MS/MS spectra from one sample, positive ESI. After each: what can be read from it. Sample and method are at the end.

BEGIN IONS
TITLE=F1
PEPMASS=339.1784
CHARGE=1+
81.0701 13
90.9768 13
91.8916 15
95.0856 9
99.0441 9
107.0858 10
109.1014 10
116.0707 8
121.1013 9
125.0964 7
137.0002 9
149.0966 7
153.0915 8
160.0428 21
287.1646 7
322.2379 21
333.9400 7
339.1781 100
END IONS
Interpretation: C16H28NaO6+; most likely C16H28O6 as [M+Na]+. No structure assigned. This ion alone may not settle the call. Estimated probability 0.89. RT = 4.2 min.
Peak assignments: 81.0701 C6H9+; 95.0856 C7H11+; 99.0441 C5H7O2+; 107.0858 C8H11+; 109.1014 C8H13+; 121.1013 C9H13+; 125.0964 C8H13O+; 149.0966 C10H13O+ (loss of C6H15NaO5); 153.0915 C9H13O2+ (loss of C7H15NaO4); 339.1781 precursor

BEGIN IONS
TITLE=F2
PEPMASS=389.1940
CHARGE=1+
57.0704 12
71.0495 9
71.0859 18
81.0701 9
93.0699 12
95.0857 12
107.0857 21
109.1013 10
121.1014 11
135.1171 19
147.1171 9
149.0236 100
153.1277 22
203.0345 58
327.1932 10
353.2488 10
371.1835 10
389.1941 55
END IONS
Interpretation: Best ion formula, uncertain: C20H30NaO6+. Estimated probability 0.81. RT = 4.2 min.
Peak assignments: 57.0704 C4H9+; 71.0495 C4H7O+; 71.0859 C5H11+; 81.0701 C6H9+; 93.0699 C7H9+; 95.0857 C7H11+; 107.0857 C8H11+; 109.1013 C8H13+; 121.1014 C9H13+; 135.1171 C10H15+; 147.1171 C11H15+; 149.0236 C8H5O3+; 153.1277 C10H17O+; 203.0345 C11H7O4+ (loss of C9H23NaO2); 327.1932 C19H28NaO3+ (loss of CH2O3); 371.1835 C20H28NaO5+ (loss of H2O); 389.1941 precursor

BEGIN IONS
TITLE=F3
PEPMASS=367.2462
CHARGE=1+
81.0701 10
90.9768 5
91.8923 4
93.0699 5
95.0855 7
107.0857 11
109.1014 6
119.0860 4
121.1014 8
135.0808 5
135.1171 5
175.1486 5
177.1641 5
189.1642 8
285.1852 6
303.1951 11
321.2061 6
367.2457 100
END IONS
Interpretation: Best ion formula, uncertain: C19H36NaO5+. A better scan would help confirm this. Estimated probability 0.68. RT = 4.2 min.
Peak assignments: 81.0701 C6H9+; 93.0699 C7H9+; 95.0855 C7H11+; 107.0857 C8H11+; 109.1014 C8H13+; 119.0860 C9H11+; 121.1014 C9H13+; 135.0808 C9H11O+; 135.1171 C10H15+; 175.1486 C13H19+ (loss of C6H17NaO5); 177.1641 C13H21+ (loss of C6H15NaO5); 189.1642 C14H21+ (loss of C5H15NaO5); 367.2457 precursor
Candidates for C19H36O5 [M+Na]+, with the chance of each: bempedoic acid, CC(C)(CCCCCC(O)CCCCCC(C)(C)C(=O)O)C(=O)O (0.18); not listed (0.82)

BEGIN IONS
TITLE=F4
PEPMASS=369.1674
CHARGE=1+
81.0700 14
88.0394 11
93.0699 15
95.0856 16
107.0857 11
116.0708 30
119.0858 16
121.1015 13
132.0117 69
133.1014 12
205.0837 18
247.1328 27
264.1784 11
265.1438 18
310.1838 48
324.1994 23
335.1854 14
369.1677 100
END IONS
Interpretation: Small ions: 133.1014 C10H13+, 121.1015 C9H13+, 119.0858 C9H11+, 116.0708 C5H10NO2+, 107.0857 C8H11+, 95.0856 C7H11+, 93.0699 C7H9+, 88.0394 C3H6NO2+, 81.0700 C6H9+. RT = 4.3 min

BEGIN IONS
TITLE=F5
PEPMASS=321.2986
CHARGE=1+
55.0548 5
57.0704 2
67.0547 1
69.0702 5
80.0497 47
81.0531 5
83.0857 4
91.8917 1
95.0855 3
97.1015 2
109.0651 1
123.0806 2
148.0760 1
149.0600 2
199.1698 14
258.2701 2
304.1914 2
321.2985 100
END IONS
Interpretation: C21H38NO+; most likely C21H38NO as [M]+. No structure assigned. The selected precursor is its M+1 isotope peak. Estimated probability 0.79. RT = 4.4 min

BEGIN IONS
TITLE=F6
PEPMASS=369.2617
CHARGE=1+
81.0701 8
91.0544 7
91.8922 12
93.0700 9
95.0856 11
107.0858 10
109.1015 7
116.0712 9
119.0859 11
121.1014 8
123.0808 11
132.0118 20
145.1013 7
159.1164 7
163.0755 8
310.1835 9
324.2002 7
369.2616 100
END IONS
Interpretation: C19H38NaO5+; most likely C19H38O5 as [M+Na]+. No structure assigned. This ion alone may not settle the call. Estimated probability 0.72. RT = 4.4 min.
Peak assignments: 81.0701 C6H9+; 91.0544 C7H7+; 93.0700 C7H9+; 95.0856 C7H11+; 107.0858 C8H11+; 109.1015 C8H13+; 119.0859 C9H11+; 121.1014 C9H13+; 123.0808 C8H11O+; 145.1013 C11H13+; 159.1164 C12H15+; 369.2616 precursor

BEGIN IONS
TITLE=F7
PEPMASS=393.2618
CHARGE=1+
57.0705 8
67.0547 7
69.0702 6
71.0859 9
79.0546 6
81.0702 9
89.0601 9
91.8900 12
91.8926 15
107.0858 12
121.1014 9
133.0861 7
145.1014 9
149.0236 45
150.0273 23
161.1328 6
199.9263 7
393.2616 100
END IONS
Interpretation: The ion is C21H38NaO5+. A better scan would help confirm this. RT = 4.5 min

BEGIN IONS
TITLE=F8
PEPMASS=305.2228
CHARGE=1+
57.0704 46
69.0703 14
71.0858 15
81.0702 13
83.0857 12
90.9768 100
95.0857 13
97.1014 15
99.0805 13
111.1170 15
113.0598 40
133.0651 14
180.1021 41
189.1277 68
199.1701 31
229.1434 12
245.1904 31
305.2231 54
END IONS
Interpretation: Small ions: 113.0598 C6H9O2+, 111.1170 C8H15+, 99.0805 C6H11O+, 97.1014 C7H13+, 95.0857 C7H11+, 83.0857 C6H11+, 81.0702 C6H9+, 71.0858 C5H11+, 69.0703 C5H9+, 57.0704 C4H9+. RT = 4.5 min

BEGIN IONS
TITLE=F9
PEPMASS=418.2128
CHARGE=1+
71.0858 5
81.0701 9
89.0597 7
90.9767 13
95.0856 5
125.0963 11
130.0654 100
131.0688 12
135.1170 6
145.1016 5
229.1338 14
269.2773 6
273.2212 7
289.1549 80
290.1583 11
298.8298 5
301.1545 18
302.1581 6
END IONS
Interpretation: C25H28N3O3+; most likely C25H27N3O3 as [M+H]+. No structure assigned. Estimated probability 0.85. RT = 4.5 min.
Peak assignments: 71.0858 C5H11+; 81.0701 C6H9+; 95.0856 C7H11+; 125.0963 C8H13O+; 130.0654 C9H8N+; 135.1170 C10H15+; 145.1016 C11H13+; 229.1338 C14H17N2O+ (loss of C11H11NO2); 289.1549 C16H21N2O3+ (loss of C9H7N); 301.1545 C17H21N2O3+ (loss of C8H7N)

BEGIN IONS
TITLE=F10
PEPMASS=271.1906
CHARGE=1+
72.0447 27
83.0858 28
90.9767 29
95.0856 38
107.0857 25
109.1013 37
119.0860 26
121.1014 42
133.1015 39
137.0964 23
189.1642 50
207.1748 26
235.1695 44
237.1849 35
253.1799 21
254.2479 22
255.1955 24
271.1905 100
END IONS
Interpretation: C15H27O4+; most likely C15H26O4 as [M+H]+. No structure assigned. Class: Fatty Acyls. Estimated probability 0.82. RT = 4.6 min.
Peak assignments: 83.0858 C6H11+ (loss of C9H16O4); 95.0856 C7H11+ (loss of C8H16O4); 107.0857 C8H11+ (loss of C7H16O4); 109.1013 C8H13+ (loss of C7H14O4); 119.0860 C9H11+ (loss of C6H16O4); 121.1014 C9H13+ (loss of C6H14O4); 133.1015 C10H13+ (loss of C5H14O4); 137.0964 C9H13O+ (loss of C6H14O3); 189.1642 C14H21+ (loss of CH6O4); 207.1748 C14H23O+ (loss of CH2O2 + H2O); 235.1695 C15H23O2+ (loss of 2 H2O); 253.1799 C15H25O3+ (loss of H2O); 271.1905 precursor

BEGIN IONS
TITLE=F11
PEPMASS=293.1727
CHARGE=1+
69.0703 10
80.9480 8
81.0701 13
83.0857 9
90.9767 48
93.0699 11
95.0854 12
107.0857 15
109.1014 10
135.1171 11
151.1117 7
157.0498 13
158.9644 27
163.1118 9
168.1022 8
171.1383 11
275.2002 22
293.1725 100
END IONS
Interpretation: C15H26NaO4+; most likely C15H26O4 as [M+Na]+. No structure assigned. A better scan would help confirm this. Estimated probability 0.85. RT = 4.6 min.
Peak assignments: 69.0703 C5H9+; 81.0701 C6H9+; 83.0857 C6H11+; 93.0699 C7H9+; 95.0854 C7H11+ (loss of C8H15NaO4); 107.0857 C8H11+ (loss of C7H15NaO4); 109.1014 C8H13+ (loss of C7H13NaO4); 135.1171 C10H15+ (loss of C5H11NaO4); 151.1117 C10H15O+ (loss of C5H11NaO3); 157.0498 C7H9O4+ (loss of C8H17Na); 163.1118 C11H15O+ (loss of C4H11NaO3); 171.1383 C10H19O2+ (loss of C5H7NaO2); 293.1725 precursor

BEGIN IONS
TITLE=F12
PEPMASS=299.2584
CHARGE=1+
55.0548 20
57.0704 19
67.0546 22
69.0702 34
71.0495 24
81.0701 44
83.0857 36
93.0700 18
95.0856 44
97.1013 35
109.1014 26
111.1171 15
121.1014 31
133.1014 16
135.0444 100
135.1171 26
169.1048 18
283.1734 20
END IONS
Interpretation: The ion is C18H35O3+. Estimated probability 1.00. RT = 4.6 min.
Peak assignments: 55.0548 C4H7+; 57.0704 C4H9+; 67.0546 C5H7+; 69.0702 C5H9+; 71.0495 C4H7O+; 81.0701 C6H9+; 83.0857 C6H11+; 93.0700 C7H9+; 95.0856 C7H11+; 97.1013 C7H13+; 109.1014 C8H13+ (loss of C10H22O3); 111.1171 C8H15+ (loss of C10H20O3); 121.1014 C9H13+ (loss of C9H22O3); 133.1014 C10H13+ (loss of C8H22O3); 135.1171 C10H15+ (loss of C8H20O3)

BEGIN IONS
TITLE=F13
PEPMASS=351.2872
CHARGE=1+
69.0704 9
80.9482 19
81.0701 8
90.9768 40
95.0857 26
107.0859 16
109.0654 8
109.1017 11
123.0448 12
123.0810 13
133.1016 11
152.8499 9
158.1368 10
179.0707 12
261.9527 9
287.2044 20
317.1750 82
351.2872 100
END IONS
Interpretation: Small ions: 133.1016 C10H13+, 123.0810 C8H11O+, 123.0448 C7H7O2+, 109.1017 C8H13+, 109.0654 C7H9O+, 107.0859 C8H11+, 95.0857 C7H11+, 81.0701 C6H9+, 69.0704 C5H9+. RT = 4.6 min

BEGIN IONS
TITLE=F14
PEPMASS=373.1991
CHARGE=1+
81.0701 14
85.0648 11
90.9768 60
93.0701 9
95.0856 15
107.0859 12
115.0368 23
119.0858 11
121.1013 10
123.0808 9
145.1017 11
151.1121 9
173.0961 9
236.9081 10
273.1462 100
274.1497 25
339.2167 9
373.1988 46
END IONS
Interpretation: C20H30NaO5+; most likely C20H30O5 as [M+Na]+. No structure assigned. Estimated probability 0.71. RT = 4.7 min.
Peak assignments: 81.0701 C6H9+; 85.0648 C5H9O+; 93.0701 C7H9+; 95.0856 C7H11+; 107.0859 C8H11+; 115.0368 C3H8NaO3+; 119.0858 C9H11+; 121.1013 C9H13+; 123.0808 C8H11O+; 145.1017 C11H13+; 151.1121 C10H15O+; 173.0961 C12H13O+; 273.1462 C15H22NaO3+ (loss of C5H8O2); 373.1988 precursor

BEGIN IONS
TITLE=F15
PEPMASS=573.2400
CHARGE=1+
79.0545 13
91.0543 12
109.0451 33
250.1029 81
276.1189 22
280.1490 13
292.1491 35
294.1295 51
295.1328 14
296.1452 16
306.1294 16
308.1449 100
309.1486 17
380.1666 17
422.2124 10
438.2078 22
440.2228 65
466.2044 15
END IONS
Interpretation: C33H34FN2O6+; most likely C33H33FN2O6 as [M+H]+. No structure assigned. Estimated probability 0.73. RT = 4.7 min.
Peak assignments: 79.0545 C6H7+; 91.0543 C7H7+; 109.0451 C7H6F+; 250.1029 C17H13FN+; 276.1189 C19H15FN+; 292.1491 C20H19FN+; 294.1295 C19H17FNO+; 296.1452 C19H19FNO+; 466.2044 C27H29FNO5+ (loss of C6H5NO)

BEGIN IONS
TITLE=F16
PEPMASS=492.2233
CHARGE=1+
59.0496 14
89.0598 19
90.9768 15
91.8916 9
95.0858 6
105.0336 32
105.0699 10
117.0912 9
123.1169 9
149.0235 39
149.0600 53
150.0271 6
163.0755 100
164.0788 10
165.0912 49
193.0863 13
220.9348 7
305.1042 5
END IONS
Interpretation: Best ion formula, uncertain: C25H34NO9+. Estimated probability 0.51. RT = 4.7 min.
Peak assignments: 59.0496 C3H7O+; 89.0598 C4H9O2+; 95.0858 C7H11+; 105.0336 C7H5O+; 105.0699 C8H9+; 117.0912 C6H13O2+; 123.1169 C9H15+; 149.0235 C8H5O3+; 149.0600 C9H9O2+; 163.0755 C10H11O2+; 165.0912 C10H13O2+; 193.0863 C11H13O3+
Candidates for C25H30O9 [M+NH4]+, with the chance of each: O=C(OCCOCCOCCOCCOCCOC(=O)c1ccccc1)C(=O)c1ccccc1 (0.19); not listed (0.81)

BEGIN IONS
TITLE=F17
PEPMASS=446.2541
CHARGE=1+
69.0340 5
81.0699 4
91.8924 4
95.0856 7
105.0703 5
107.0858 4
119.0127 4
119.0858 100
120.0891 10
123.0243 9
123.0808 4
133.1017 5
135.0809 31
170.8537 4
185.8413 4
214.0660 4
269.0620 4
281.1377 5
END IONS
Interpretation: C25H36NO6+; most likely C25H32O6 as [M+NH4]+. No structure assigned. A better scan would help confirm this. Estimated probability 0.83. RT = 4.8 min.
Peak assignments: 69.0340 C4H5O+; 95.0856 C7H11+; 105.0703 C8H9+; 107.0858 C8H11+; 119.0858 C9H11+; 123.0808 C8H11O+; 133.1017 C10H13+; 135.0809 C9H11O+
Candidates for C25H32O6 [M+NH4]+, with the chance of each: Cc1ccc(C2OC(C(O)CO)C3OC(c4ccc(C)c(C)c4)OC(C)C3O2)cc1C (0.12); Cc1ccc(C2OC3COC(c4ccc(C(C)C)cc4)OC3C(C(O)CO)O2)cc1C (0.08); Cc1ccc(C2OCC3OC(c4ccc(C(C)C)cc4)OC(C(O)CO)C3O2)cc1C (0.05); not listed (0.75)

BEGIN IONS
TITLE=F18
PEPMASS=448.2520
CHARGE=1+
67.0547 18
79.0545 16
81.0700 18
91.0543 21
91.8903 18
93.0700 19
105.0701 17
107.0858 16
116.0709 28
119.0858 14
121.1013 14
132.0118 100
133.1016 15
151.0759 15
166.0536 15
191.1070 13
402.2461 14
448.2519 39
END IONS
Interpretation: Precursor loses CH2O2 to 402.2461. Formula candidates: C25H38NO4S+ (95% of fragment height). The first would be C25H37NO4S as [M+H]+. Under C25H38NO4S+: fragment formulas: 402.2461 C24H36NO2S+, 191.1070 C12H15O2+, 166.0536 C5H12NO3S+, 151.0759 C9H11O2+, 133.1016 C10H13+, 132.0118 C4H6NO2S+, 121.1013 C9H13+, 119.0858 C9H11+, 116.0709 C5H10NO2+, 107.0858 C8H11+, 105.0701 C8H9+, 93.0700 C7H9+, 91.0543 C7H7+, 81.0700 C6H9+, 79.0545 C6H7+, 67.0547 C5H7+. RT = 4.9 min

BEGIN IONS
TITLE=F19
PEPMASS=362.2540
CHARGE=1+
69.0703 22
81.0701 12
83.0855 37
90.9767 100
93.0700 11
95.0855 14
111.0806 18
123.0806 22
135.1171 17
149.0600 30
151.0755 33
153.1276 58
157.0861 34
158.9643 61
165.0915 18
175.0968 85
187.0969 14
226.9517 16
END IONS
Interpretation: C18H36NO6+; most likely C18H32O6 as [M+NH4]+. No structure assigned. Estimated probability 0.92. RT = 5.0 min.
Peak assignments: 69.0703 C5H9+; 81.0701 C6H9+; 83.0855 C6H11+; 93.0700 C7H9+; 95.0855 C7H11+; 111.0806 C7H11O+; 123.0806 C8H11O+; 135.1171 C10H15+; 149.0600 C9H9O2+; 151.0755 C9H11O2+; 153.1276 C10H17O+; 157.0861 C8H13O3+; 165.0915 C10H13O2+ (loss of C8H23NO4); 175.0968 C8H15O4+ (loss of C10H21NO2); 187.0969 C9H15O4+ (loss of C9H21NO2)

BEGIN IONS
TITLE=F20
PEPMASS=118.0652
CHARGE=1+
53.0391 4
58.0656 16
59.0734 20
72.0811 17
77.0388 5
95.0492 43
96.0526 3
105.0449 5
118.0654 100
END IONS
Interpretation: The ion is C8H8N+. RT = 5.1 min

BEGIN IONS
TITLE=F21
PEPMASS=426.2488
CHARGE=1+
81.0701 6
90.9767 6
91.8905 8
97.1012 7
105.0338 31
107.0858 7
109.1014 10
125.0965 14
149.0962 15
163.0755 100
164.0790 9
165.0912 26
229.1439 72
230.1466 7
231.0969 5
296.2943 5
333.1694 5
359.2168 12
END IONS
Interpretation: C22H36NO7+; most likely C22H32O7 as [M+NH4]+. No structure assigned. Estimated probability 0.85. RT = 5.1 min.
Peak assignments: 81.0701 C6H9+; 97.1012 C7H13+; 105.0338 C7H5O+; 107.0858 C8H11+; 109.1014 C8H13+; 125.0965 C8H13O+; 149.0962 C10H13O+; 163.0755 C10H11O2+; 165.0912 C10H13O2+; 229.1439 C12H21O4+ (loss of C10H15NO3); 333.1694 C19H25O5+ (loss of C3H11NO2)

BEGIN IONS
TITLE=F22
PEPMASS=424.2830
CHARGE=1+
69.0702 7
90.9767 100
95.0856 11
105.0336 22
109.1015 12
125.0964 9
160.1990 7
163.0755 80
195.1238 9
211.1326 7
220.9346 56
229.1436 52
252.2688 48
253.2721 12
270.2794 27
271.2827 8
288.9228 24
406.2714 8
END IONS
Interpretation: Small ions: 125.0964 C8H13O+, 109.1015 C8H13+, 95.0856 C7H11+, 69.0702 C5H9+. RT = 5.2 min

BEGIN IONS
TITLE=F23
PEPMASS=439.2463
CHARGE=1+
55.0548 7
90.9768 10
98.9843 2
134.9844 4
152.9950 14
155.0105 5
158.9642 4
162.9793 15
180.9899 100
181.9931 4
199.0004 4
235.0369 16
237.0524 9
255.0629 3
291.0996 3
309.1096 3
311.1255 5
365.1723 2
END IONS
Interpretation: C20H40O8P+; most likely C20H39O8P as [M+H]+. No structure assigned. Estimated probability 0.79. RT = 5.2 min.
Peak assignments: 55.0548 C4H7+; 134.9844 C3H4O4P+; 152.9950 C3H6O5P+; 155.0105 C3H8O5P+; 162.9793 C4H4O5P+; 180.9899 C4H6O6P+; 235.0369 C8H12O6P+; 237.0524 C8H14O6P+; 311.1255 C12H24O7P+ (loss of C8H16O)
Candidates for C20H39O8P [M+H]+, with the chance of each: CCCCOC(=O)C(CC(=O)OCCCCO)P(=O)(OCCCC)OCCCC (in silico) (0.12); CCCCOC(=O)C(CC(=O)OCC(O)CC)P(=O)(OCCCC)OCCCC (in silico) (0.03); not listed (0.85)

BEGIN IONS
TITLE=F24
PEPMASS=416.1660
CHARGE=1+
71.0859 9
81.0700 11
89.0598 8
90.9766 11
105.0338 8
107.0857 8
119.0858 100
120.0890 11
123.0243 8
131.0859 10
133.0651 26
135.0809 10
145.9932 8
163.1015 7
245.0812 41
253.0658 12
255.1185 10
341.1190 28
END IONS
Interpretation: Small ions: 135.0809 C9H11O+, 131.0859 C10H11+, 119.0858 C9H11+, 107.0857 C8H11+, 89.0598 C4H9O2+, 81.0700 C6H9+, 71.0859 C5H11+. RT = 5.2 min

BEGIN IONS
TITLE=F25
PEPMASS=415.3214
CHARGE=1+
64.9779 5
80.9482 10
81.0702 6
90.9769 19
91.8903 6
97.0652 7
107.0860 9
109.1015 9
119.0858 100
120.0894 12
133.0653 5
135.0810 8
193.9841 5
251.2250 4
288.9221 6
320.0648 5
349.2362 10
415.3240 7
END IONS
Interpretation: C27H43O3+; most likely C27H42O3 as [M+H]+. No structure assigned. Estimated probability 0.72. RT = 5.3 min.
Peak assignments: 81.0702 C6H9+; 97.0652 C6H9O+; 107.0860 C8H11+; 109.1015 C8H13+; 119.0858 C9H11+; 133.0653 C9H9O+; 135.0810 C9H11O+; 415.3240 precursor
Candidates for C27H46O5 [M+H-2H2O]+, with the chance of each: CCC1C(O)C2C(CC(O)C3(C)C(C(C)CC(C)C(=O)O)CCC23)C2(C)CCC(O)CC12 (0.12); not listed (0.88)

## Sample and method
Species: Homo sapiens
Acquired on: Q Exactive
Study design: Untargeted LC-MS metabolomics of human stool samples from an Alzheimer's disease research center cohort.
Material: stool
Title: U19 Stanford ADRC Samples
Tags: metabolomics, stool samples
